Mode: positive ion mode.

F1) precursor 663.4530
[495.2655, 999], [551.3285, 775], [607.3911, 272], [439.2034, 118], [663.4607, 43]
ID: [M+H]+ of C42H63O4P, probably Tris(2,4-di-tert-butylphenyl)phosphate, CC(C)(C)c1ccc(OP(=O)(Oc2ccc(C(C)(C)C)cc2C(C)(C)C)Oc2ccc(C(C)(C)C)cc2C(C)(C)C)c(C(C)(C)C)c1. Class: Organic phosphoric acids and derivatives. Estimated probability 0.80. RT 5363 s.
Fragment ions: 439.2034 C26H32O4P+; 495.2655 C30H40O4P+ loss of C12H24; 551.3285 C34H48O4P+ loss of C8H16; 607.3911 C38H56O4P+ loss of C4H8; 663.4607 C42H64O4P+ precursor
Chance of each structure for C42H63O4P [M+H]+: Tris(2,4-di-tert-butylphenyl)phosphate, CC(C)(C)c1ccc(OP(=O)(Oc2ccc(C(C)(C)C)cc2C(C)(C)C)Oc2ccc(C(C)(C)C)cc2C(C)(C)C)c(C(C)(C)C)c1, p=0.80; tris(3,5-ditert-butylphenyl) phosphate, CC(C)(C)c1cc(OP(=O)(Oc2cc(C(C)(C)C)cc(C(C)(C)C)c2)Oc2cc(C(C)(C)C)cc(C(C)(C)C)c2)cc(C(C)(C)C)c1, p=0.04; other, p=0.16

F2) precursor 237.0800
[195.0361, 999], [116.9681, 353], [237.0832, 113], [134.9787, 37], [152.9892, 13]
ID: Reads as calcium adduct ion (CaC8H21O3S+). Estimated probability 0.93. RT 5368 s.

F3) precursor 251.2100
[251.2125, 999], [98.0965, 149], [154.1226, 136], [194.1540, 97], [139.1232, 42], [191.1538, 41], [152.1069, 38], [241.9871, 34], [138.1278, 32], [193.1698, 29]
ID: Ranked ion formulas (unconfirmed): C15H27N2O+ 0.63. If right, neutral C15H26N2O, [M+H]+. Under C15H27N2O+: fragment formulas: 194.1540 C12H20NO+, 193.1698 C12H21N2+, 191.1538 C12H19N2+, 154.1226 C9H16NO+, 152.1069 C9H14NO+, 139.1232 C8H15N2+, 138.1278 C9H16N+, 98.0965 C6H12N+. RT 5380 s.

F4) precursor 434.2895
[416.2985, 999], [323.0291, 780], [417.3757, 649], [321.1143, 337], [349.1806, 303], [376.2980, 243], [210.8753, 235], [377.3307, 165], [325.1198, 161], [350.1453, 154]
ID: Best ion formula, uncertain: C25H40NO5+. Much of the strong signal is not assigned to this ion. RT 5371 s.

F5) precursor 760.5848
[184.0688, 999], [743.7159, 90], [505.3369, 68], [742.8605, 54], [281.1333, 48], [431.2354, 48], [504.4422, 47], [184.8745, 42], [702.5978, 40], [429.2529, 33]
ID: The ion is C42H83NO8P+. RT 5392 s.

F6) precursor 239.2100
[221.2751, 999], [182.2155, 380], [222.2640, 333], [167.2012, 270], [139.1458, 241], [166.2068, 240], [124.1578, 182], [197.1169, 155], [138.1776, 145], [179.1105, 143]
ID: The ion is C14H27N2O+. This scan alone may not settle the call. Much of the strong signal is not assigned to this ion. RT 5400 s.

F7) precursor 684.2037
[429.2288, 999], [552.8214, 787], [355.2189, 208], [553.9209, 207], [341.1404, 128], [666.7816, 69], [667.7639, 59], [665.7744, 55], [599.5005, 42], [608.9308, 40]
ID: Reads as siloxane background ion. This scan alone may not settle the call. Estimated probability 0.93. RT 5397 s.

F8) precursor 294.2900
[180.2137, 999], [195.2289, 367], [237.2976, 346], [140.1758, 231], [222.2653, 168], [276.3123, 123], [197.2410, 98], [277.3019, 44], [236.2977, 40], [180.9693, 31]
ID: The ion is C18H36N3+. This scan alone may not settle the call. Much of the strong signal is not assigned to this ion. RT 5370 s.

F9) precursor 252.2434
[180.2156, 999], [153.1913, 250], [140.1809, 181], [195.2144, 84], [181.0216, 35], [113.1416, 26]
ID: The ion is C15H30N3+. This scan alone may not settle the call. Much of the strong signal is not assigned to this ion. RT 5375 s.

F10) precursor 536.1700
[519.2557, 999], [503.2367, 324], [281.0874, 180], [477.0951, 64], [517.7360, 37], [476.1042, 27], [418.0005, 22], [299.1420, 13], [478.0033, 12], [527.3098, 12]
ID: Reads as siloxane background ion. This scan alone may not settle the call. Estimated probability 0.93. RT 5378 s.

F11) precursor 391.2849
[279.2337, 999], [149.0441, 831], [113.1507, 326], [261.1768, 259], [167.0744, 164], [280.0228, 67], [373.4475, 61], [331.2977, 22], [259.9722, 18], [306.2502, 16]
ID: Reads as siloxane background ion. Estimated probability 0.95. RT 5383 s.

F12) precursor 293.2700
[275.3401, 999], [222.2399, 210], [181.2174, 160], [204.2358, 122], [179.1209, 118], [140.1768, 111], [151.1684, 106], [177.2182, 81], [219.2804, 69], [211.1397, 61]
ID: The ion is C17H33N4+. This scan alone may not settle the call. Much of the strong signal is not assigned to this ion. RT 5373 s.

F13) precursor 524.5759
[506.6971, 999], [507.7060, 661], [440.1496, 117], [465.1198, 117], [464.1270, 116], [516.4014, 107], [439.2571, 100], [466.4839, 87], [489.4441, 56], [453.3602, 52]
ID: Best ion formula, uncertain: C35H74NO+. This scan alone may not settle the call. RT 5367 s.

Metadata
Organism or sample type: Homo sapiens
Acquired on: LTQ Orbitrap Velos
Preparation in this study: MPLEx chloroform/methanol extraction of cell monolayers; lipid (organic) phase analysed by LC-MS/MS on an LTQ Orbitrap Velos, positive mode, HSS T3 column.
Treatment: icMERS-CoV infection
Time: 0 h
Material: primary human airway epithelial cells
Method: lipidomics LC-MS/MS positive mode, HSS T3 column, LTQ Orbitrap Velos
Title: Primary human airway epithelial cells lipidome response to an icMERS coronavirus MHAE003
